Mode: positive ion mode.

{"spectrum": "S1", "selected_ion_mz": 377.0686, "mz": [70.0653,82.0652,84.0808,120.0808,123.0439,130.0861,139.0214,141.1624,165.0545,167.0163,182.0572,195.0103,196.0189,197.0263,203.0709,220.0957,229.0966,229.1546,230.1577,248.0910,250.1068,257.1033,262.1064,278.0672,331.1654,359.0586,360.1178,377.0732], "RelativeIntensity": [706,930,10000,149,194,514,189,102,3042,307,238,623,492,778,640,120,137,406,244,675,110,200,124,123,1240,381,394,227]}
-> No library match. No confident formula. Fragments with one fitting formula: 130.0861 C6H12NO2+, 84.0808 C5H10N+, 82.0652 C5H8N+, 70.0653 C4H8N+. Observed at 3.1 min.

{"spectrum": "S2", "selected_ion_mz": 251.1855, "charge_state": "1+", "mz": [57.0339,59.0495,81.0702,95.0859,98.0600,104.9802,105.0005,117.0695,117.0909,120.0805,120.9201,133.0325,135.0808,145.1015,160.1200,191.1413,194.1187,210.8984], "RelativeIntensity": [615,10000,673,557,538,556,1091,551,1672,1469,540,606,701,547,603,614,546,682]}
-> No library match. Candidate ion formulas, none certain: C12H27O5+ 0.63. The first would be C12H26O5 as [M+H]+. Assuming C12H27O5+: fragment formulas: 135.0808 C9H11O+, 117.0909 C6H13O2+, 117.0695 C9H9+, 95.0859 C7H11+, 81.0702 C6H9+, 59.0495 C3H7O+, 57.0339 C3H5O+. Observed at 2.9 min.

{"spectrum": "S3", "selected_ion_mz": 350.2076, "mz": [55.0546,63.9087,86.0966,87.8869,120.1336,138.0907,157.1338,163.0384,163.0865,166.0865,181.0970,185.1278,213.1233,350.2024], "RelativeIntensity": [239,220,1696,296,285,367,1257,340,1089,422,10000,409,894,813], "assignment": ["","","C5H12N+","","","","C8H17N2O+","","C9H11N2O+","C9H12NO2+","C9H13N2O2+","C9H17N2O2+","C10H17N2O3+",""]}
-> C18H28N3O4+; most likely C18H27N3O4 as [M+H]+. No structure assigned. This scan alone may not settle the call. Observed at 3.1 min.
Ranked candidates for C18H27N3O4 [M+H]+: Ala-Ile-Phe, CCC(C)C(NC(=O)C(C)N)C(=O)NC(Cc1ccccc1)C(=O)O, p=7% | Leu-Ala-Phe, CC(C)CC(N)C(=O)NC(C)C(=O)NC(Cc1ccccc1)C(=O)O, p=4% | other, p=89%

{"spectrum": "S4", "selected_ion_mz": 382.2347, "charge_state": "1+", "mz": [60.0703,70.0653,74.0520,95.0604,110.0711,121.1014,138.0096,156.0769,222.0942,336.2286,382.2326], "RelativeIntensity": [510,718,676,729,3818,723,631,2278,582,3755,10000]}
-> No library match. No confident formula. Losses from the precursor: CH2O2 to 336.2286. Fragments with one fitting formula: 156.0769 C6H10N3O2+, 110.0711 C5H8N3+, 95.0604 C5H7N2+, 70.0653 C4H8N+. Observed at 2.9 min.

{"spectrum": "S5", "selected_ion_mz": 257.1861, "mz": [55.9920,56.0499,59.8941,70.0654,81.0700,86.0965,112.1120,130.0867,147.0448,147.0804,149.0596,155.0852,183.1491,186.1487,198.0906,201.1638,211.1473,211.8274,239.1797,257.1869], "RelativeIntensity": [283,399,270,10000,359,2192,8481,465,352,956,994,426,5703,5122,345,367,450,332,391,3098], "assignment": ["","","","C4H8N+","","C5H12N+","C7H14N+","C6H12NO2+","","C10H11O+","","","C10H19N2O+","C10H20NO2+","","","","","","C13H25N2O3+ precursor"]}
-> C13H25N2O3+; most likely C13H24N2O3 as [M+H]+. No structure assigned. Observed at 3.1 min.

{"spectrum": "S6", "selected_ion_mz": 299.0548, "mz": [68.9974,75.0266,83.0857,95.0492,105.0697,107.0853,111.0076,119.0855,131.0854,133.1010,147.0439,153.0180,157.1005,159.0438,159.1169,173.0231,181.0641,185.0597,187.0388,197.0592,197.1325,201.0539,213.0546,215.0340,225.0544,229.0494,231.0650,243.0646,253.0493,253.1948,255.0651,257.0439,271.0598,281.0445,281.1896,299.0547], "RelativeIntensity": [709,578,182,192,162,200,285,164,471,325,270,1176,181,204,188,547,245,258,542,242,175,374,590,549,491,508,1404,415,1699,1929,289,464,1962,1359,291,10000], "assignment": ["C3HO2+","","","","","","C5H3O3+","","","","C9H7O2+","C7H5O4+","","C10H7O2+","","","C13H9O+","C12H9O2+","C11H7O3+","C13H9O2+","","C12H9O3+","C13H9O3+","C12H7O4+","C14H9O3+","C13H9O4+","","C14H11O4+","C15H9O4+","","C15H11O4+","C14H9O5+","C15H11O5+","C16H9O5+","","C16H11O6+ precursor"]}
-> C16H11O6+; most likely C16H10O6 as [M+H]+. No structure assigned. Observed at 3.0 min.
Ranked candidates for C16H10O6 [M+H]+: O=c1c2c(oc3cc(O)cc(O)c13)COc1cc(O)ccc1-2 (in silico), p=7% | isochromeno[4,3-b]chromene-2,3,8,10-tetrol, Oc1cc(O)c2c(c1)OC1=c3cc(O)c(O)cc3=COC1=C2, p=7% | 4,9,11-trihydroxy-6H-chromeno[3,4-b]chromen-12-one, O=c1c2c(oc3cc(O)cc(O)c13)COc1c(O)cccc1-2, p=4% | O=c1c2c(oc3cc(O)cc(O)c13)-c1cc(O)ccc1CO2 (in silico), p=3% | other, p=79%

{"spectrum": "S7", "selected_ion_mz": 402.1941, "charge_state": "1+", "mz": [55.0547,83.0490,95.0850,100.0752,101.0596,105.0698,107.0491,112.0758,121.0645,123.0800,129.0909,133.0645,149.0417,151.0753,158.1172,163.0572,169.0859,175.0574,181.0686,188.0742,193.0679,232.1009,234.1160,274.1259,356.1887,366.1734,384.1839,402.1942], "RelativeIntensity": [158,97,53,51,964,131,92,170,76,106,1198,223,61,461,147,57,220,253,55,68,330,72,209,79,135,136,1401,10000], "assignment": ["C4H7+","C5H7O+","","","C5H9O2+","C8H9+","C7H7O+","C6H10NO+","C8H9O+","C8H11O+","C7H13O2+","C9H9O+","C9H9S+","C9H11O2+","C8H16NO2+","C10H11S+","C9H13O3+","C11H11S+","","C8H14NO2S+","C11H13OS+","C10H18NO3S+","C10H20NO3S+","C16H20NOS+","C18H30NO4S+","C19H28NO4S+","C19H30NO5S+","C19H32NO6S+ precursor"]}
-> C19H32NO6S+; most likely C19H31NO6S as [M+H]+. No structure assigned. Observed at 3.0 min.

{"spectrum": "S8", "selected_ion_mz": 277.1548, "charge_state": "1+", "mz": [56.0499,102.0550,103.0548,103.9475,105.0699,118.0648,120.0807,129.0698,130.0861,130.9661,132.0807,143.0851,146.0962,184.0803,203.1178,277.1558], "RelativeIntensity": [707,439,271,224,626,340,939,849,10000,229,363,310,8726,265,453,2075], "assignment": ["C3H6N+","C4H8NO2+","","","C8H9+","","C8H10N+","C10H9+","C6H12NO2+","","","","C10H12N+","","C12H15N2O+","C15H21N2O3+ precursor"]}
-> Tentative composition C15H21N2O3+. Observed at 3.1 min.
Ranked candidates for C15H20N2O3 [M+H]+: ethyl 2-[(3R)-3-benzyl-2-oxopiperazin-1-yl]acetate, CCOC(=O)CN1CCNC(Cc2ccccc2)C1=O, p=13% | CCOC(=O)CN1CC2CC(C1)c1cccc(=O)n1C2, p=5% | other, p=82%

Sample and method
Source given for the study: environmental samples
MS platform: Q Exactive
Run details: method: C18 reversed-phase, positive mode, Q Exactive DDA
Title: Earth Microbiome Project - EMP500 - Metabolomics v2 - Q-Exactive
